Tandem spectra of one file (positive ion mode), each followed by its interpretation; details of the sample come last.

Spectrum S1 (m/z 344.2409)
60.081 155 C3H10N+
81.070 114 C6H9+
85.028 999 C4H5O2+
86.096 496 C5H12N+
95.085 35
121.101 36
123.117 187 C9H15+
144.102 43 C7H14NO2+
147.117 86 C11H15+
165.127 64 C11H17O+
199.180 267
227.175 62
267.158 65 C15H23O4+ (loss of C3H11NO)
344.243 739 precursor
Interpretation: Tentatively the lipid CAR 11:1;O (C18H33NO5, [M+H]+). Retention time: 191 s.

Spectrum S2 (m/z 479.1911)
107.049 181 C7H7O+
149.096 250 C10H13O+
165.055 165 C9H9O3+
203.106 189 C13H15O2+
207.102 960 C12H15O3+
208.105 205
211.060 267 C10H11O5+
221.117 126 C13H17O3+
231.102 166 C14H15O3+
249.112 679 C14H17O4+
250.115 198
267.121 999
268.126 295
285.132 322 C14H21O6+
Interpretation: C24H31O10+; most likely C24H30O10 as [M+H]+. No structure assigned. This scan alone may not settle the call. Retention time: 192 s.

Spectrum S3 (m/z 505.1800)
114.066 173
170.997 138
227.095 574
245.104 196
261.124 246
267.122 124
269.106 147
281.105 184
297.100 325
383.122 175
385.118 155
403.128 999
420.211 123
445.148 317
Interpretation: Small ions: 114.066 C4H8N3O+. Retention time: 193 s.

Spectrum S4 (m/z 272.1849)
55.055 130 C4H7+
83.060 72
84.044 219 C4H6NO+
84.081 256 C5H10N+
85.028 220 C4H5O2+
97.101 197 C7H13+
125.096 178 C8H13O+
129.066 202
130.050 791 C5H8NO3+
130.086 999 C6H12NO2+
142.123 92 C8H16NO+
147.076 280
148.097 247 C6H14NO3+
272.186 332 precursor
Interpretation: Tentative composition C14H26NO4+. Retention time: 195 s.

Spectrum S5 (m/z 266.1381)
61.040 439
84.044 226 C4H6NO+
84.960 203
86.096 198 C5H12N+
91.054 273 C7H7+
107.086 191 C8H11+
119.086 208 C9H11+
130.050 999 C5H8NO3+
144.992 290
163.003 933
165.054 406 C9H9O3+
201.164 316
205.086 227 C12H13O3+ (loss of C2H7NO)
207.102 231 C12H15O3+ (loss of C2H5NO)
Interpretation: Tentative composition C14H20NO4+. Retention time: 197 s.

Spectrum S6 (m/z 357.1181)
60.081 79
85.028 427 C4H5O2+
93.070 125 C7H9+
103.054 42 C8H7+
113.023 42 C5H5O3+
121.065 179 C8H9O+
135.117 111 C10H15+
140.047 114 C7H8O3+•
141.018 82 C6H5O4+
149.060 253 C9H9O2+
153.055 138 C8H9O3+
163.075 49 C10H11O2+
181.086 999 C10H13O3+
182.089 48
Interpretation: C16H21O9+; most likely C16H20O9 as [M+H]+. No structure assigned. Class: Organooxygen compounds. Retention time: 200 s.

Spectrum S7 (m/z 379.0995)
95.085 151 C7H11+
107.085 149 C8H11+
109.101 117 C8H13+
121.101 142 C9H13+
123.117 197 C9H15+
141.127 570 C9H17O+
149.096 89 C10H13O+
167.107 233 C10H15O2+
169.122 999 C10H17O2+
185.117 127 C10H17O3+
187.132 197
199.021 201 C6H8NaO6+
203.068 769 C10H12NaO3+
379.099 214 precursor
Interpretation: C16H20NaO9+; most likely C16H20O9 as [M+Na]+. No structure assigned. Another ion of the same compound would help confirm this. Retention time: 200 s.

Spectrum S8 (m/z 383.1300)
59.050 130 C3H7O+
61.040 177
69.070 132 C5H9+
107.049 280 C7H7O+
126.022 183
141.018 139 C6H5O4+
151.039 152 C8H7O3+
153.127 143 C10H17O+
161.096 984 C11H13O+
171.138 101 C10H19O2+
189.091 649 C12H13O2+
203.109 102
207.101 999 C12H15O3+
259.133 176
Interpretation: Tentative composition C16H24NaO9+. Another ion of the same compound would help confirm this. Retention time: 203 s.

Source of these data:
Source: Homo sapiens
Mass spectrometer: Q Exactive
Preparation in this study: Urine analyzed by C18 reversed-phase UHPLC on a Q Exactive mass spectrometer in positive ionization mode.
Material: urine
Method: C18 RP-UHPLC positive mode, Q Exactive
Clinical group: type 1 diabetes
Dataset: SEED Grants - - Urine
Repository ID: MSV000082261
